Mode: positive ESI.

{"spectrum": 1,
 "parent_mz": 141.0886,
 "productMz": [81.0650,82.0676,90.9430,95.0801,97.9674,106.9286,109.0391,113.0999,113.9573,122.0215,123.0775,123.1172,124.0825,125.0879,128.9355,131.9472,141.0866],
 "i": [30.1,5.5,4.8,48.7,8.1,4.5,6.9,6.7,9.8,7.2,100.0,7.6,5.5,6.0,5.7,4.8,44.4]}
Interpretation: Ion formula probably C6H14NaO2+. Eluted at 145 s.
Possible structures for C6H14O2 [M+Na]+ (probability): 12% 2-Methyl-2,4-pentanediol, CC(O)CC(C)(C)O | 88% none of these

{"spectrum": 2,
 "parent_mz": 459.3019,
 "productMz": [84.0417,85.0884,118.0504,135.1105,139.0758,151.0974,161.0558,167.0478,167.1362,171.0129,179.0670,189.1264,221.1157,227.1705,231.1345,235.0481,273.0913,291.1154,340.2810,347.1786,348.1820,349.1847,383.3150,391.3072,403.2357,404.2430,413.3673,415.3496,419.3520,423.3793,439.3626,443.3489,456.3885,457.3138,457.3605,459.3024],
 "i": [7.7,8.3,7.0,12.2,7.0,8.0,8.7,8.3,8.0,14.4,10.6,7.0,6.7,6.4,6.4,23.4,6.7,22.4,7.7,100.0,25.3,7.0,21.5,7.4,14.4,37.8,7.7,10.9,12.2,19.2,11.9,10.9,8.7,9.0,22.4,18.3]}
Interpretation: Ion formula probably C30H39N2O2+. This scan alone may not settle the call. Eluted at 360 s.

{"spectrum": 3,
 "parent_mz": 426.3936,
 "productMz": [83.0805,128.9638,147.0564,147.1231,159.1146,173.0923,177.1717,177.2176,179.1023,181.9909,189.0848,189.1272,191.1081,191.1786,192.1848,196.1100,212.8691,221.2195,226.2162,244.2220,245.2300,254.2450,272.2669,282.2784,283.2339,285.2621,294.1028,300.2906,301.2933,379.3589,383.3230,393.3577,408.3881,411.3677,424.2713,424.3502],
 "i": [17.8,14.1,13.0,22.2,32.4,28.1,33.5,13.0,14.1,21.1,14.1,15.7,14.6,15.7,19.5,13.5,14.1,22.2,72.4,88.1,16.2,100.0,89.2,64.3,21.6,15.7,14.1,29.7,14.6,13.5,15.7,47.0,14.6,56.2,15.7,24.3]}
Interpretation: Ion formula probably C26H52NO3+. Eluted at 369 s.

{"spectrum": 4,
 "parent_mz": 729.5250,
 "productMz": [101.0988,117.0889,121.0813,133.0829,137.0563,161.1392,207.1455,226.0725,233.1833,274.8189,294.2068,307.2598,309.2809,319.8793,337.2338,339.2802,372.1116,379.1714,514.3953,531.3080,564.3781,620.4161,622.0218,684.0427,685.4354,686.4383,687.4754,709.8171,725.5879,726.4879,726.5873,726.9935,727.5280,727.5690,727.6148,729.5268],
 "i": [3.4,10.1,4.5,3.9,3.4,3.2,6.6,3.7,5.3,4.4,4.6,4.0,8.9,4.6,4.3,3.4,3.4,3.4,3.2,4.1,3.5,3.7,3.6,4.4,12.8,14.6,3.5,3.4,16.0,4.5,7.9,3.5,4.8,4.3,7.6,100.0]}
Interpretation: Losses from the precursor: C3H6 to 687.4754. By mass alone: 161.1392 C6H17N4O+. Eluted at 407 s.

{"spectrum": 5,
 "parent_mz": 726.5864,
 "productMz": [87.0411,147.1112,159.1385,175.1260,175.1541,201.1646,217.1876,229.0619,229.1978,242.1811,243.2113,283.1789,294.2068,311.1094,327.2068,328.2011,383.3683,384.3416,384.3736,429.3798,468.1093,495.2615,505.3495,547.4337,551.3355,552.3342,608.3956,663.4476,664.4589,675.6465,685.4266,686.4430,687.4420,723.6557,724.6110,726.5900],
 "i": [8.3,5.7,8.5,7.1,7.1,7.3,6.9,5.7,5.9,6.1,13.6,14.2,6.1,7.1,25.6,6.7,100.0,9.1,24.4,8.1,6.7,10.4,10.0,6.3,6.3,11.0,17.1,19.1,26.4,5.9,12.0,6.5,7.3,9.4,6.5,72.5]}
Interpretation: Ranked ion formulas (unconfirmed): C42H80NO8+ (54% of fragment height). By mass alone: 159.1385 C9H19O2+. Eluted at 421 s.

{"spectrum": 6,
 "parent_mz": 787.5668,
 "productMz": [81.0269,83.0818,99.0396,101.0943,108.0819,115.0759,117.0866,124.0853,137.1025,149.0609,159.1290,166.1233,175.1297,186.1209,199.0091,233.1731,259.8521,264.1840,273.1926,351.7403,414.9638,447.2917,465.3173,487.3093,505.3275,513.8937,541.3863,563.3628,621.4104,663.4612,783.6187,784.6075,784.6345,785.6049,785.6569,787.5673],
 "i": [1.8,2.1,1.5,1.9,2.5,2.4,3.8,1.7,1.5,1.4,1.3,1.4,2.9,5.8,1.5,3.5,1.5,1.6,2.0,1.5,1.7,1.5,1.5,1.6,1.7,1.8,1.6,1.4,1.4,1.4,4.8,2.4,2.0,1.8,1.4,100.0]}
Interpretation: By mass alone: 166.1233 C10H16NO+, 108.0819 C7H10N+. Eluted at 422 s.

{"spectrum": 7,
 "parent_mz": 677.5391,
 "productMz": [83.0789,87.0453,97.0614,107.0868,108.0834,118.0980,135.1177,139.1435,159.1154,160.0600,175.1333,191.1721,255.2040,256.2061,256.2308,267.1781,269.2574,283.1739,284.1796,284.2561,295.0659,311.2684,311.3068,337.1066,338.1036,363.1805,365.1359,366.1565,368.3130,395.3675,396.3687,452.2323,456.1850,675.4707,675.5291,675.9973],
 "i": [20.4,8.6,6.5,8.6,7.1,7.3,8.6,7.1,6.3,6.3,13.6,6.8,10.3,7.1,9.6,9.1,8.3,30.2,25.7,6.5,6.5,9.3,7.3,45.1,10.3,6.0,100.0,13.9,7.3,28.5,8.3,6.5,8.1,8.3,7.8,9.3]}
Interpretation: By mass alone: 135.1177 C10H15+, 118.0980 C4H12N3O+, 107.0868 C8H11+, 87.0453 C4H7O2+. Eluted at 427 s.

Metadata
Organism: Homo sapiens
Instrument: maXis
Study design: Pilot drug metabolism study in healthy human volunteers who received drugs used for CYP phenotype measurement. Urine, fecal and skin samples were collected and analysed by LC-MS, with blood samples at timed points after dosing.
Material: skin
Clinical group: healthy
Project: DrugMetabolism
